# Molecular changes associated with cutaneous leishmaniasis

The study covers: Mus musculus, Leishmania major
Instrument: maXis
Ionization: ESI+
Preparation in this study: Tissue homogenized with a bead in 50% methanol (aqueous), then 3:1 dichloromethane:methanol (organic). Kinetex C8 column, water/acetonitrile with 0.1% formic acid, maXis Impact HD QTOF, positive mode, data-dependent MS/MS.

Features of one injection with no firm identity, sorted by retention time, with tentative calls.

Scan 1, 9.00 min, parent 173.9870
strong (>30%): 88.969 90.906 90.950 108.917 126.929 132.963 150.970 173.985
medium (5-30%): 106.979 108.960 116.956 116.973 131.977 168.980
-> Neutral losses: C2H2O to 131.977.

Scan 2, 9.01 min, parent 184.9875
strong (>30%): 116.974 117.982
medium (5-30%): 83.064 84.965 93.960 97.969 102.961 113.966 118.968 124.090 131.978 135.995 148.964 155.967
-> Likely inorganic or metal-containing ion. This scan alone may not settle the call.

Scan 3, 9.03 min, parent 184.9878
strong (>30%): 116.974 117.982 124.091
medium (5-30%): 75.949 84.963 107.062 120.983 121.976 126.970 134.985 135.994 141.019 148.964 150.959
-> Likely inorganic or metal-containing ion. This scan alone may not settle the call.

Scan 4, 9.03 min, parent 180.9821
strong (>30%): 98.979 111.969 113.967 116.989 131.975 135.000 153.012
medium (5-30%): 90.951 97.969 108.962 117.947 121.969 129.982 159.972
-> No annotation.

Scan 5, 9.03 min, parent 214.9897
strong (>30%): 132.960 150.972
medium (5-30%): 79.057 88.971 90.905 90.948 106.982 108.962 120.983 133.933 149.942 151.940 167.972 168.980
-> Likely inorganic or metal-containing ion. This scan alone may not settle the call.

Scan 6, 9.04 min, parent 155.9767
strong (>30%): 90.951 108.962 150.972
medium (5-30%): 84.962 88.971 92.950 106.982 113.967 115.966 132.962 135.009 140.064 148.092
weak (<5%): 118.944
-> Likely inorganic or metal-containing ion.

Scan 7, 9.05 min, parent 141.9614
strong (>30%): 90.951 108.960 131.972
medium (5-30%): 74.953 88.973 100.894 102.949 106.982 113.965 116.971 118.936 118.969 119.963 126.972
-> Likely inorganic or metal-containing ion. This scan alone may not settle the call.

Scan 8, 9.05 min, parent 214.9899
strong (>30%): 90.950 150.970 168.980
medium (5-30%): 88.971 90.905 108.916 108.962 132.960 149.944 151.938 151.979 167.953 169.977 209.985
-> Likely inorganic or metal-containing ion.

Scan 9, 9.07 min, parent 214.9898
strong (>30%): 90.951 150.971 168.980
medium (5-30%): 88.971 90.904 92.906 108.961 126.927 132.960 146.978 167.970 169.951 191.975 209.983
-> Likely inorganic or metal-containing ion.

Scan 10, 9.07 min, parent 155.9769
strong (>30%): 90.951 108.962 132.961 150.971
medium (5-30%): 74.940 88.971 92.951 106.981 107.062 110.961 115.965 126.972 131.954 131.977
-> Likely inorganic or metal-containing ion.

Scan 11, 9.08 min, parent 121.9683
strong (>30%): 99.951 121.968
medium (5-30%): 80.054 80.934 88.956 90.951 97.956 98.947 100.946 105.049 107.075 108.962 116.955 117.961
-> Likely inorganic or metal-containing ion.

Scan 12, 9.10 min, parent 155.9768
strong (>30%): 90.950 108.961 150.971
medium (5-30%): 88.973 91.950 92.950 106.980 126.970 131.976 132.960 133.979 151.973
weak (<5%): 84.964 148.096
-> Likely inorganic or metal-containing ion.

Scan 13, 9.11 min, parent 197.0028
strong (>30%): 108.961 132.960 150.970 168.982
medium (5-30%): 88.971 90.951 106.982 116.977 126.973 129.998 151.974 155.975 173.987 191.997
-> Likely inorganic or metal-containing ion.

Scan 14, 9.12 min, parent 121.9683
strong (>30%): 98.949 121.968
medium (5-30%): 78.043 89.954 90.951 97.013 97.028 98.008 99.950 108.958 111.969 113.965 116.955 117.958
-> Likely inorganic or metal-containing ion. This scan alone may not settle the call.

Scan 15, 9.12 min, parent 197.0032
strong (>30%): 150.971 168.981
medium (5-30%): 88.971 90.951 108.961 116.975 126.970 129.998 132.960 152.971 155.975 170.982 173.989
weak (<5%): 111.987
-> Likely inorganic or metal-containing ion.

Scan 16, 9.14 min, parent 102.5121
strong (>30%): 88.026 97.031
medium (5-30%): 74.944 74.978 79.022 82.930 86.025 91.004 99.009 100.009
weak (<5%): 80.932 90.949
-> No confident match or formula.

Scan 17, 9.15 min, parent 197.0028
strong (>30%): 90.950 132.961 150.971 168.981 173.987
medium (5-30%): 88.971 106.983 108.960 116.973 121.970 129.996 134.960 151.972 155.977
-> Likely inorganic or metal-containing ion.

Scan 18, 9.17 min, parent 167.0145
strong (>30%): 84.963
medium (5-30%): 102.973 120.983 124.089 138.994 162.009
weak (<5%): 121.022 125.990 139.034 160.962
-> Likely inorganic or metal-containing ion.

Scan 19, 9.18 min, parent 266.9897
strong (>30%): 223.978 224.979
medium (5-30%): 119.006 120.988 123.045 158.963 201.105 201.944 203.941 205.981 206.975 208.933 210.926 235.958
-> Neutral losses: C2H2O to 224.979, C4H8 to 210.926.

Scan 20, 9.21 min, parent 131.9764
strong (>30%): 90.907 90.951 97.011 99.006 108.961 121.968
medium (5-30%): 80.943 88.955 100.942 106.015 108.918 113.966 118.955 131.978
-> Likely inorganic or metal-containing ion.

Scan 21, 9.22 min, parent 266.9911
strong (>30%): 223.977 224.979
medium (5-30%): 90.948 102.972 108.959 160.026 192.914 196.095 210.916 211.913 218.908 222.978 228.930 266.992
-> Neutral losses: C2H2O to 224.979.

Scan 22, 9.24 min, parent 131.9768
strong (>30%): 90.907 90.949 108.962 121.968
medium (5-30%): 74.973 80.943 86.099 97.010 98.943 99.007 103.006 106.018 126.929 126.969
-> Likely inorganic or metal-containing ion.

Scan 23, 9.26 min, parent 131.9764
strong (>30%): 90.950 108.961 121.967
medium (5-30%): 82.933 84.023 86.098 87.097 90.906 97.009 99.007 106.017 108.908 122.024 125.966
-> Likely inorganic or metal-containing ion.

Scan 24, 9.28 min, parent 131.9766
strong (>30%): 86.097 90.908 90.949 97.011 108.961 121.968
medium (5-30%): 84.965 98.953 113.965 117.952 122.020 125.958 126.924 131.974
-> Likely inorganic or metal-containing ion. This scan alone may not settle the call.

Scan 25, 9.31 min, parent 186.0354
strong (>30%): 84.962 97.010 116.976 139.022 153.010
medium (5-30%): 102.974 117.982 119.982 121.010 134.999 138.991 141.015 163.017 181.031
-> Formula candidates: C4H13NO3PS+, score 0.20. Neutral losses: CH3NO to 141.015.

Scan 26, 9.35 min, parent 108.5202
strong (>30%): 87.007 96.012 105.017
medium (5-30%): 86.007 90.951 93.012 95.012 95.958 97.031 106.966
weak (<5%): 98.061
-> No confident match or formula.

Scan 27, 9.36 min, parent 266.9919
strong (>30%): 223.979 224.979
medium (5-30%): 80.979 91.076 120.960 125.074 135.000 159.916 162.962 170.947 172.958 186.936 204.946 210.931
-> Neutral losses: C4H8 to 210.931.

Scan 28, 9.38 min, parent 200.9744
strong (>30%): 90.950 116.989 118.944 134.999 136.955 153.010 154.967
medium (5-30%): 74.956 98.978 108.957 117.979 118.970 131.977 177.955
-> Likely inorganic or metal-containing ion.

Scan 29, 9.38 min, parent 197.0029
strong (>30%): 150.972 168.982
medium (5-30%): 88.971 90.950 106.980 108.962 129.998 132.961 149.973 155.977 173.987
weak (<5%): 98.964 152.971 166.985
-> Likely inorganic or metal-containing ion.
